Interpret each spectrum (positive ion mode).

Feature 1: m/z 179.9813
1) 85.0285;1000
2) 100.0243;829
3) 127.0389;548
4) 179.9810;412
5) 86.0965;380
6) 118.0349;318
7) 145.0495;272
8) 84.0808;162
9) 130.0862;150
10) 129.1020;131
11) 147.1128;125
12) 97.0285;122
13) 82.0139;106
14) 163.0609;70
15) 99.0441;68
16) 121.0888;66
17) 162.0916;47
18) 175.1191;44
Unknown. Retention 0.8 min.

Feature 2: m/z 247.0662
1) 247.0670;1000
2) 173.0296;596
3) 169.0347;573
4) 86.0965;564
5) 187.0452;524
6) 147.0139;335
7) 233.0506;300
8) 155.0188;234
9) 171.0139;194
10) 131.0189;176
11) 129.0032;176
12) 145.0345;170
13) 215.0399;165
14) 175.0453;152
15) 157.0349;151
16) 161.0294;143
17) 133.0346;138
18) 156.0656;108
Unknown. Retention 0.9 min.

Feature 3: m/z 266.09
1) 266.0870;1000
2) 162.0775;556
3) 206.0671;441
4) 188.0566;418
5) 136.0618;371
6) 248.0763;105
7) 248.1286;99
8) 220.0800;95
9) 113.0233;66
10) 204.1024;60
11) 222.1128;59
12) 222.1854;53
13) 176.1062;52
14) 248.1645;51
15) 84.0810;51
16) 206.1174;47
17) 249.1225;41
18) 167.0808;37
Low-mass fragments fit 162.0775 C7H8N5+, 136.0618 C5H6N5+, 113.0233 C5H5O3+. Possible markers: 136.0618 (protonated adenine). Retention 2.2 min.

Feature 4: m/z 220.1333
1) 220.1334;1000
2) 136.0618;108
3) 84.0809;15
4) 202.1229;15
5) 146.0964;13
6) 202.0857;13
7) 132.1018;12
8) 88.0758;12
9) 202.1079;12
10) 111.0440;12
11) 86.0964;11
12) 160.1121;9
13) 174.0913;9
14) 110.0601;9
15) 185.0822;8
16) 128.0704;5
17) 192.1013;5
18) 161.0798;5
Low-mass fragments fit 146.0964 C10H12N+, 88.0758 C4H10NO+, 84.0809 C5H10N+. Retention 2.3 min.

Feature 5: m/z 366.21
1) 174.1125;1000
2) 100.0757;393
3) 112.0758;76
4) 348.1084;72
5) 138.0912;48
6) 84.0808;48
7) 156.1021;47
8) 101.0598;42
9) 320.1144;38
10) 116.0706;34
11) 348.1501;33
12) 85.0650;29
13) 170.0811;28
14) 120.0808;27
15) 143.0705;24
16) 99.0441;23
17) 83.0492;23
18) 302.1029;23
Low-mass fragments fit 174.1125 C8H16NO3+, 112.0758 C6H10NO+, 100.0757 C5H10NO+. Retention 2.4 min.

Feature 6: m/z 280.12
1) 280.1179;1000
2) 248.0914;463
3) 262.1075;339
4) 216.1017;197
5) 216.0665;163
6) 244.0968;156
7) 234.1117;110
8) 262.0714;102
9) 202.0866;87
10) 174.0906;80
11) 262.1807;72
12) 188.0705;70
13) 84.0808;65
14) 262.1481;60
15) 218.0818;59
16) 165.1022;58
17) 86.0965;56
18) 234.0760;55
Probably not a sample metabolite as such: calcium adduct ion, CaC11H23NO3Na+. Retention 3.0 min.

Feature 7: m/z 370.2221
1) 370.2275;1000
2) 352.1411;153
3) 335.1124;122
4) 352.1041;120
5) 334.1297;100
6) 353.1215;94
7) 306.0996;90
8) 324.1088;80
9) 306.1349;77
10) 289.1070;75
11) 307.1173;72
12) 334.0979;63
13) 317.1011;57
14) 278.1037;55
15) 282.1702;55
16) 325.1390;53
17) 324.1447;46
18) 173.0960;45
No confident match or formula. Retention 3.5 min.

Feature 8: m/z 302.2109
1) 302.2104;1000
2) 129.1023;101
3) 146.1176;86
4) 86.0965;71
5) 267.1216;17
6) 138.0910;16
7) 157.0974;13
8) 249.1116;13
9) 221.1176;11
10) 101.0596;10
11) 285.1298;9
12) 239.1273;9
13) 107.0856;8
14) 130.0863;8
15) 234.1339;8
Low-mass fragments fit 146.1176 C7H16NO2+, 101.0596 C5H9O2+, 86.0965 C5H12N+. Possible markers: 86.0965 (leucine or isoleucine immonium). Retention 4.5 min.

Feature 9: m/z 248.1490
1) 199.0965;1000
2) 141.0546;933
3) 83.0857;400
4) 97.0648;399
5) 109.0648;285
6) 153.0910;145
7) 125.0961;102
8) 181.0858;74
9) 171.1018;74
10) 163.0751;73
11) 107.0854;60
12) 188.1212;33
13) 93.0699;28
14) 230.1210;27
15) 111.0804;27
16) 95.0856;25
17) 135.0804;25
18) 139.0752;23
Low-mass fragments fit 125.0961 C8H13O+, 97.0648 C6H9O+, 83.0857 C6H11+. Retention 4.7 min.

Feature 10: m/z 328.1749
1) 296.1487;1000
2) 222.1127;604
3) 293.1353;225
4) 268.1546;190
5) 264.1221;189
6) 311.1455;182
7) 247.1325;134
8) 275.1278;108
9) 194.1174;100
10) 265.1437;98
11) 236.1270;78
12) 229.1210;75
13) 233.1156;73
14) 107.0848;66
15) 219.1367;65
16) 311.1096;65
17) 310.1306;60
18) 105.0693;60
Low-mass fragments fit 107.0848 C8H11+, 105.0693 C8H9+. Retention 5.4 min.

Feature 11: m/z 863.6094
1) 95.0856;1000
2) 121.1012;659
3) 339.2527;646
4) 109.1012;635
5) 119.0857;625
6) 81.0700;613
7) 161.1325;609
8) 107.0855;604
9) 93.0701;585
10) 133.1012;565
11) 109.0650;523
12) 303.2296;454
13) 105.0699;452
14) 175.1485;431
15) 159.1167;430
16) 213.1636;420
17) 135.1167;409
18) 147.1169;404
Low-mass fragments fit 121.1012 C9H13+, 109.1012 C8H13+, 95.0856 C7H11+. Retention 7.7 min.

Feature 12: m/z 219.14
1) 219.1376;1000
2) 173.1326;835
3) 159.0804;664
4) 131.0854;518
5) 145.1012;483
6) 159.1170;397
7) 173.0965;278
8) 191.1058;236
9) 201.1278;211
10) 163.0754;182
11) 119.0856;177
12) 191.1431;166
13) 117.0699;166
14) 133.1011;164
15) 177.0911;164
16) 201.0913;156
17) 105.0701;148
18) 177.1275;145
Low-mass fragments fit 173.1326 C13H17+, 159.1170 C12H15+, 119.0856 C9H11+. Retention 7.8 min.

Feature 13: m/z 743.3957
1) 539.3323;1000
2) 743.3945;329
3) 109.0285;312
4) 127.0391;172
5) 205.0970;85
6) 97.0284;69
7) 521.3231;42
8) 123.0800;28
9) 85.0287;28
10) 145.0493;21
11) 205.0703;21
Low-mass fragments fit 127.0391 C6H7O3+, 109.0285 C6H5O2+, 97.0284 C5H5O2+. Retention 7.9 min.

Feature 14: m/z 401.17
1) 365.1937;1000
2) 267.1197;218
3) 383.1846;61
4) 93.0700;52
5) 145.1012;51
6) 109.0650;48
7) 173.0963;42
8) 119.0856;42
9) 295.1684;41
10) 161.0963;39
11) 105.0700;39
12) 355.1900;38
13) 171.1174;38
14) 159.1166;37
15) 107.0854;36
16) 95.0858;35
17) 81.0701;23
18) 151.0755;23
Low-mass fragments fit 93.0700 C7H9+. Retention 8.0 min.

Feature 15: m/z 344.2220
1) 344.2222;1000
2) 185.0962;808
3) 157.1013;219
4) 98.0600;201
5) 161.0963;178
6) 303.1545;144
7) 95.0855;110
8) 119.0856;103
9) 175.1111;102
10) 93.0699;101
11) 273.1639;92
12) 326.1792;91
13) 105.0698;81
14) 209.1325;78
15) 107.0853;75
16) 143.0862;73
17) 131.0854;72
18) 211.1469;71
Low-mass fragments fit 119.0856 C9H11+, 98.0600 C5H8NO+, 95.0855 C7H11+. Retention 8.1 min.

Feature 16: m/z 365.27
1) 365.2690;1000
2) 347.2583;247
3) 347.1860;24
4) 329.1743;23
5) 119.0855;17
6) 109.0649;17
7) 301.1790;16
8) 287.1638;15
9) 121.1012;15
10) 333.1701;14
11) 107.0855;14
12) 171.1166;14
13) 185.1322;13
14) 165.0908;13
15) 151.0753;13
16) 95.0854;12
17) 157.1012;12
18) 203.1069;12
Low-mass fragments fit 121.1012 C9H13+, 119.0855 C9H11+, 109.0649 C7H9O+. Retention 8.5 min.

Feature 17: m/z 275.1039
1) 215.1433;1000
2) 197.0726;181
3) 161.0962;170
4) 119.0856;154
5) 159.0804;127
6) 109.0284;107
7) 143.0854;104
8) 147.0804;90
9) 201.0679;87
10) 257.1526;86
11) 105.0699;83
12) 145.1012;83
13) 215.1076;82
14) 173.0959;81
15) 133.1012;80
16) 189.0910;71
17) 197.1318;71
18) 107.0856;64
Low-mass fragments fit 143.0854 C11H11+, 119.0856 C9H11+, 109.0284 C6H5O2+. Retention 8.6 min.

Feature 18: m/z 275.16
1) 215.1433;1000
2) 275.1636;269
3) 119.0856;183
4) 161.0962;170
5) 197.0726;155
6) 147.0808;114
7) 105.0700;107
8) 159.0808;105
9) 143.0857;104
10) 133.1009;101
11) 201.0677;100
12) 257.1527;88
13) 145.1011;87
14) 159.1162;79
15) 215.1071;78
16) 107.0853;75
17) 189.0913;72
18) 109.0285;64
Low-mass fragments fit 119.0856 C9H11+, 107.0853 C8H11+, 105.0700 C8H9+. Retention 8.6 min.

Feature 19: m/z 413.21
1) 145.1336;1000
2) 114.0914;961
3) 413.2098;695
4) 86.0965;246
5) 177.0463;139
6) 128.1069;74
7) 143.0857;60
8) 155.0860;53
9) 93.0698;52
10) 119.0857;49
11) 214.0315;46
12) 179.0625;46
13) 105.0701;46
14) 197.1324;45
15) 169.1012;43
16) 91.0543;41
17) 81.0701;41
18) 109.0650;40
Low-mass fragments fit 145.1336 C7H17N2O+, 114.0914 C6H12NO+, 86.0965 C5H12N+. Possible markers: 86.0965 (leucine or isoleucine immonium). Retention 9.0 min.

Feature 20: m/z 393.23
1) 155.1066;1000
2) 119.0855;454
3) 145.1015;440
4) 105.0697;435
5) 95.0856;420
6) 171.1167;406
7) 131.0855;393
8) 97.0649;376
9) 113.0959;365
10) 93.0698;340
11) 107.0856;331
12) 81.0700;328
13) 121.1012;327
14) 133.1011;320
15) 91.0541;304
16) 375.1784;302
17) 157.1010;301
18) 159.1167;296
Low-mass fragments fit 155.1066 C9H15O2+, 119.0855 C9H11+, 105.0697 C8H9+. Retention 9.2 min.

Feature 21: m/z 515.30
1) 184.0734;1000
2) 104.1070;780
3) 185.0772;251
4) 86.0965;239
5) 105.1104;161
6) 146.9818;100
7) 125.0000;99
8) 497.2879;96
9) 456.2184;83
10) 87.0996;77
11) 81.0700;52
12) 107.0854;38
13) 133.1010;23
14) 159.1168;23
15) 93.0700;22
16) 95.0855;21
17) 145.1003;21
Low-mass fragments fit 104.1070 C5H14NO+, 86.0965 C5H12N+, 81.0700 C6H9+. Possible markers: 104.1070 (choline). Retention 9.4 min.

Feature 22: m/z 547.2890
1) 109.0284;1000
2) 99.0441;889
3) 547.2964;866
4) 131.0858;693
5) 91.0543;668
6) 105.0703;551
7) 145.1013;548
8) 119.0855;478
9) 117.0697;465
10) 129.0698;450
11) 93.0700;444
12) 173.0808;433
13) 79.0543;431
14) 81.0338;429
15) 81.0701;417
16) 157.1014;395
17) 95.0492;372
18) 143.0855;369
Low-mass fragments fit 131.0858 C10H11+, 109.0284 C6H5O2+, 99.0441 C5H7O2+. Retention 10.0 min.

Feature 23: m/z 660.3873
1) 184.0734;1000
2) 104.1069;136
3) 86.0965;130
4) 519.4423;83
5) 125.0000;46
Low-mass fragments fit 104.1069 C5H14NO+, 86.0965 C5H12N+. Retention 10.0 min.

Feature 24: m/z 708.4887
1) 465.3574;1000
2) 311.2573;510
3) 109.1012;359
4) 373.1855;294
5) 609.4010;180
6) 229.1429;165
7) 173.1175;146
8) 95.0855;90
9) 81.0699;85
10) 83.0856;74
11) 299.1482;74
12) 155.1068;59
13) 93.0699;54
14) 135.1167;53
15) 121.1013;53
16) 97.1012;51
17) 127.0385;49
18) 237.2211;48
Low-mass fragments fit 173.1175 C9H17O3+, 109.1012 C8H13+, 95.0855 C7H11+. Retention 11.2 min.

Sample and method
Source given for the study: environmental samples
Acquired on: Q Exactive
Run details: extract: PPL solid-phase extraction, methanol elution; material: seawater dissolved organic matter; latitude and longitude as deposited: 34.85 N, 121.60 W; method: C18 reverse phase, positive ESI, Q Exactive
Project: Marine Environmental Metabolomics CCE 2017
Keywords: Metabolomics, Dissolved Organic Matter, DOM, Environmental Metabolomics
